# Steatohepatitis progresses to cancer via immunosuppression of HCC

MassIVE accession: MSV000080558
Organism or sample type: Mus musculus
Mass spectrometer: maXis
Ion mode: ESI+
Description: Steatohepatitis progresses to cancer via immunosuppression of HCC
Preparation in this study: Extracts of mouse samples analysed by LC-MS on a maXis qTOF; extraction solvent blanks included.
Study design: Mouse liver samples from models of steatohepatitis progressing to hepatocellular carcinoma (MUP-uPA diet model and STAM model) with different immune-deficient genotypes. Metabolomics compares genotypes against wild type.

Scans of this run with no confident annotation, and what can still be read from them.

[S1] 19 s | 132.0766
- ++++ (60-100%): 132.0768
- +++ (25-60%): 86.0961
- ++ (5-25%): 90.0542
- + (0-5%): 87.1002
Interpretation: Composition C4H10N3O2+; not identified further.

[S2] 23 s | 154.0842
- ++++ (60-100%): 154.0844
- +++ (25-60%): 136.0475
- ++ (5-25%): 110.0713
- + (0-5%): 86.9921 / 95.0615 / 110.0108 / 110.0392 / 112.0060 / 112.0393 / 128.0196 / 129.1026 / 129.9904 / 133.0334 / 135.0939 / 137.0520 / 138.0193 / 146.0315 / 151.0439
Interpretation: Tentative composition C6H13NNaO2+. This scan alone may not settle the call.

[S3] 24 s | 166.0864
- ++++ (60-100%): 120.0810 [C8H10N+ (CH2O2 lost)]
- +++ (25-60%): 166.0852 [C9H12NO2+ (precursor)]
- ++ (5-25%): 84.9596 / 123.0428 / 125.9882 / 162.0102
- + (0-5%): 84.0781 / 102.9697 / 103.0510 / 119.0481 / 120.9800 / 121.0821 / 131.0490 / 147.0457 / 149.0604 / 158.0922
Interpretation: Tentatively Phenylalanine, NC(Cc1ccccc1)C(=O)O (C9H11NO2, [M+H]+). This scan alone may not settle the call. (p = 0.60).
Ranked candidates for C9H11NO2 [M+H]+: Phenylalanine, NC(Cc1ccccc1)C(=O)O (60%) | other (40%)
